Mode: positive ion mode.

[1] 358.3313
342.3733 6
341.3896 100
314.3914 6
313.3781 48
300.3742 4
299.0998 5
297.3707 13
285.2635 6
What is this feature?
Ion formula probably C21H44NO3+. A better scan would help confirm this. Much of the strong signal is not assigned to this ion. Retention 1304 s.

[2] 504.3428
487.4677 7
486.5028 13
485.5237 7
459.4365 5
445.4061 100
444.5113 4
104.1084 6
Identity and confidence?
Ion formula probably C24H52NNaO6P+. A better scan would help confirm this. Much of the strong signal is not assigned to this ion. Retention 1337 s.

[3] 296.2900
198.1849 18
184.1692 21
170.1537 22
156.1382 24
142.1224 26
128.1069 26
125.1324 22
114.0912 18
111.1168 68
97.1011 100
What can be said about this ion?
Not annotated. Retention 1322 s.

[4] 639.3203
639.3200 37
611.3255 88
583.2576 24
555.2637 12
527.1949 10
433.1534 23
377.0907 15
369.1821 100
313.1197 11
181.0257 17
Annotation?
Mass differences fit CO to 611.3255, C4H8 to 583.2576. Tentative formulas, best first: C33H53O8P2+ (100% of fragment height). Retention 1287 s.

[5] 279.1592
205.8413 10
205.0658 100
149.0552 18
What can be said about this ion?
Composition C16H23O4+; not identified further. A better scan would help confirm this. Much of the strong signal is not assigned to this ion. Retention 1339 s.

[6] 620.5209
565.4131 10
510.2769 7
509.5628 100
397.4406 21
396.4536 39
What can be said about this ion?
Likely inorganic or metal-containing ion. A better scan would help confirm this. (p = 0.78). Retention 1361 s.

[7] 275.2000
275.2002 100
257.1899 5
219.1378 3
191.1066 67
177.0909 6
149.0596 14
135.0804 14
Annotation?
C18H27O2+; most likely C18H26O2 as [M+H]+. No structure assigned. (p = 0.75). Retention 1321 s.
Assigned peaks: m/z 275.2002 C18H27O2+ (precursor); m/z 257.1899 C18H25O+ (H2O lost); m/z 219.1378 C14H19O2+ (C4H8 lost); m/z 191.1066 C12H15O2+ (C6H12 lost); m/z 177.0909 C11H13O2+ (C7H14 lost); m/z 149.0596 C9H9O2+; m/z 135.0804 C9H11O+

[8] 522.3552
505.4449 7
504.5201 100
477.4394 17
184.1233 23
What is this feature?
Composition C26H53NO7P+; not identified further. A better scan would help confirm this. Much of the strong signal is not assigned to this ion. Retention 1319 s.

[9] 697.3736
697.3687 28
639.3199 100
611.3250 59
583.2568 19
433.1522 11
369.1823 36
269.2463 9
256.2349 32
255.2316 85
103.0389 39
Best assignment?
Low-mass fragments fit 103.0389 C4H7O3+. Retention 1288 s.

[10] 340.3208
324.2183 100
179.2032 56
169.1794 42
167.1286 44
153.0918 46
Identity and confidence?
Ion formula probably C21H42NO2+. A better scan would help confirm this. Retention 1333 s.

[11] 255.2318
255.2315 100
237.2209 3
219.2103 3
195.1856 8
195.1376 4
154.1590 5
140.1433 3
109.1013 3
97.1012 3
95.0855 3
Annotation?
C16H31O2+; most likely C16H30O2 as [M+H]+. No structure assigned. Retention 1333 s.

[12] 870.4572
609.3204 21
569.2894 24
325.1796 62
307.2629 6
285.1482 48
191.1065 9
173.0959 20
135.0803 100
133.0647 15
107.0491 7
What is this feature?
C54H64NO9+; most likely C54H60O9 as [M+NH4]+. No structure assigned. Likely class: Benzene and substituted derivatives. (p = 0.82). Retention 1316 s.
Possible structures for C54H60O9 [M+NH4]+ (probability): CC1(C)c2ccc(cc2)OCC(O)COc2ccc(cc2)C(C)(C)c2ccc(cc2)OCC(O)COc2ccc(cc2)C(C)(C)c2ccc(cc2)OCC(O)COc2ccc1cc2 (16%); CC(C)(c1ccc(O)cc1)c1ccc(OCC(O)COc2ccc(C(C)(C)c3ccc(OCC(O)COc4ccc(C(C)(C)c5ccc(OCC6CO6)cc5)cc4)cc3)cc2)cc1 (in silico) (6%); C=C(C)c1ccccc1OCC(O)COc1ccc(C(C)(C)c2ccc(OCC(O)COc3ccc(C(C)(C)c4ccc(OCC(O)COc5ccccc5)cc4)cc3)cc2)cc1 (in silico) (3%); other (75%)
Assigned peaks: m/z 609.3204 C39H45O6+; m/z 569.2894 C36H41O6+; m/z 325.1796 C21H25O3+; m/z 307.2629 C20H35O2+; m/z 285.1482 C18H21O3+; m/z 191.1065 C12H15O2+; m/z 173.0959 C12H13O+; m/z 135.0803 C9H11O+; m/z 133.0647 C9H9O+; m/z 107.0491 C7H7O+

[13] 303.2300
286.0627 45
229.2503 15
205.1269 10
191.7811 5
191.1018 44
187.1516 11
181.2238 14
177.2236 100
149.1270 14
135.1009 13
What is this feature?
Ion formula probably C20H31O2+. A better scan would help confirm this. Much of the strong signal is not assigned to this ion. Retention 1312 s.

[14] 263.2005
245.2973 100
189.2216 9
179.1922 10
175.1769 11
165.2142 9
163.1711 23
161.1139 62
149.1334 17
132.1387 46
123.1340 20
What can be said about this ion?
Composition C17H27O2+; not identified further. A better scan would help confirm this. Much of the strong signal is not assigned to this ion. Retention 1313 s.

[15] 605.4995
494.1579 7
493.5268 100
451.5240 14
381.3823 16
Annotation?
Likely inorganic or metal-containing ion. A better scan would help confirm this. (p = 0.78). Retention 1343 s.

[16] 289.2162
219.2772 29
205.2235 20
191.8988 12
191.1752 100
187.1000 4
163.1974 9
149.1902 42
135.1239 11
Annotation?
Composition C19H29O2+; not identified further. A better scan would help confirm this. Much of the strong signal is not assigned to this ion. Retention 1285 s.

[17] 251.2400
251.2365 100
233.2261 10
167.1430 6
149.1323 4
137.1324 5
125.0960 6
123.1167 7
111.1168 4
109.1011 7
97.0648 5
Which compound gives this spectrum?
Not annotated. Retention 1331 s.

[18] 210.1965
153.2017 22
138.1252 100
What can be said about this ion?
Composition C12H24N3+; not identified further. A better scan would help confirm this. Much of the strong signal is not assigned to this ion. Retention 1339 s.

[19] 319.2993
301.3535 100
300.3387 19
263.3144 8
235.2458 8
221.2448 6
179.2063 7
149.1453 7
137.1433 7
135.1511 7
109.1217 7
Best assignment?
Composition C22H39O+; not identified further. A better scan would help confirm this. Much of the strong signal is not assigned to this ion. Retention 1294 s.

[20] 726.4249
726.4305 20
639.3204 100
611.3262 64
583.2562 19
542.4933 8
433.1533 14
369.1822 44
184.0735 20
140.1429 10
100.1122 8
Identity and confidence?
Low-mass fragments fit 140.1429 C9H18N+, 100.1122 C6H14N+. Tentative formulas, best first: C38H66NO8P2+ (86% of fragment height). Retention 1299 s.

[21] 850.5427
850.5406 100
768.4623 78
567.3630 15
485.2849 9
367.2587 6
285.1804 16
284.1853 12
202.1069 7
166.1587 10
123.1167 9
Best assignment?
Low-mass fragments fit 166.1587 C11H20N+, 123.1167 C9H15+. Retention 1368 s.

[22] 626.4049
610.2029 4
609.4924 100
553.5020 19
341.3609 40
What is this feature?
Composition C37H56NO7+; not identified further. A better scan would help confirm this. Much of the strong signal is not assigned to this ion. Retention 1371 s.

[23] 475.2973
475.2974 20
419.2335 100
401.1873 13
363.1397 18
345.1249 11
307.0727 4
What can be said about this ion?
[M+H]+ of C28H43O4P; best candidate, uncertain: bis(2,4-ditert-butylphenyl) hydrogen phosphate, CC(C)(C)c1ccc(OP(=O)(O)Oc2ccc(C(C)(C)C)cc2C(C)(C)C)c(C(C)(C)C)c1. A better scan would help confirm this. (p = 0.63). Retention 1308 s.
Possible structures for C28H43O4P [M+H]+ (probability): bis(2,4-ditert-butylphenyl) hydrogen phosphate, CC(C)(C)c1ccc(OP(=O)(O)Oc2ccc(C(C)(C)C)cc2C(C)(C)C)c(C(C)(C)C)c1 (63%); other (37%)
Assigned peaks: m/z 475.2974 C28H44O4P+ (precursor); m/z 419.2335 C24H36O4P+ (C4H8 lost)

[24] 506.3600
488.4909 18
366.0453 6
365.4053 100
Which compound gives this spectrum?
Composition C26H53NO6P+; not identified further. A better scan would help confirm this. Much of the strong signal is not assigned to this ion. Retention 1346 s.

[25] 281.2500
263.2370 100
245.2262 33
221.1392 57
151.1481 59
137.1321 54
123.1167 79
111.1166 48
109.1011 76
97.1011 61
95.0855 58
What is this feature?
Unknown. Retention 1299 s.

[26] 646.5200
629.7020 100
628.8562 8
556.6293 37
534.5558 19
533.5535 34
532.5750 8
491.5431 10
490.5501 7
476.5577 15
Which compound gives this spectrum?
Likely inorganic or metal-containing ion. (p = 0.80). Retention 1359 s.

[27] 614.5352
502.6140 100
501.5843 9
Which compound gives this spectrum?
Likely inorganic or metal-containing ion. A better scan would help confirm this. (p = 0.69). Retention 1308 s.

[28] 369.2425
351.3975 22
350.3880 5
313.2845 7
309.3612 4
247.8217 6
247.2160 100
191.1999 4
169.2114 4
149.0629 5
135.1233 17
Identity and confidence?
Composition C24H33O3+; not identified further. A better scan would help confirm this. Much of the strong signal is not assigned to this ion. Retention 1340 s.

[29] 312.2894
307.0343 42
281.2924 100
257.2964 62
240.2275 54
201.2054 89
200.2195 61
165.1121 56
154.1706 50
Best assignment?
Composition C19H38NO2+; not identified further. Much of the strong signal is not assigned to this ion. Retention 1349 s.

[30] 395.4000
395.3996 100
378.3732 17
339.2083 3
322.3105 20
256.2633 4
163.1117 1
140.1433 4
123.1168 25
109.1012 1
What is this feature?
[M+H]+ of C25H50N2O; a weak lead is N-(2,2,6,6-tetramethylpiperidin-4-yl)hexadecanamide, CCCCCCCCCCCCCCCC(=O)NC1CC(C)(C)NC(C)(C)C1 or something close to it. Likely class: Fatty Acyls. (p = 0.65). Retention 1350 s.
Possible structures for C25H50N2O [M+H]+ (probability): N-(2,2,6,6-tetramethylpiperidin-4-yl)hexadecanamide, CCCCCCCCCCCCCCCC(=O)NC1CC(C)(C)NC(C)(C)C1 (65%); other (35%)
Assigned peaks: m/z 395.3996 C25H51N2O+ (precursor); m/z 378.3732 C25H48NO+ (NH3 lost); m/z 322.3105 C21H40NO+ (C4H11N lost); m/z 256.2633 C16H34NO+; m/z 163.1117 C11H15O+; m/z 140.1433 C9H18N+; m/z 123.1168 C9H15+; m/z 109.1012 C8H13+

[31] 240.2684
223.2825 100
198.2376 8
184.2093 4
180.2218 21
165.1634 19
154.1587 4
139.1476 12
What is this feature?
Ion formula probably C16H34N+. Much of the strong signal is not assigned to this ion. Retention 1322 s.

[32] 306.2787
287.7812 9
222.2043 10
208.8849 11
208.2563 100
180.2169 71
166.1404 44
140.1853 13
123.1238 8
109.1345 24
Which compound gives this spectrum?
Ion formula probably C20H36NO+. Much of the strong signal is not assigned to this ion. Retention 1325 s.

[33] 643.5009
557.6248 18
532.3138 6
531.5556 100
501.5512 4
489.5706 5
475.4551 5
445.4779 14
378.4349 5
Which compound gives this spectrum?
Likely inorganic or metal-containing ion. A better scan would help confirm this. (p = 0.77). Retention 1340 s.

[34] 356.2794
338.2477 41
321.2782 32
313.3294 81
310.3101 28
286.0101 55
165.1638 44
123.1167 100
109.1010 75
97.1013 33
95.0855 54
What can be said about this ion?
Ion formula probably C20H38NO4+. A better scan would help confirm this. (p = 0.65). Retention 1318 s.
Assigned peaks: m/z 165.1638 C12H21+; m/z 123.1167 C9H15+; m/z 109.1010 C8H13+; m/z 97.1013 C7H13+; m/z 95.0855 C7H11+

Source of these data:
Sample origin: Homo sapiens
Acquired on: LTQ Orbitrap Velos
Study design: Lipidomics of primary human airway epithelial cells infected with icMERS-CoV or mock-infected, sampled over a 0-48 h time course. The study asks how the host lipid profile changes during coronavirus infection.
This injection: time: 24 h; treatment: mock infection; method: lipidomics LC-MS/MS positive mode, HSS T3 column, LTQ Orbitrap Velos; material: primary human airway epithelial cells
Data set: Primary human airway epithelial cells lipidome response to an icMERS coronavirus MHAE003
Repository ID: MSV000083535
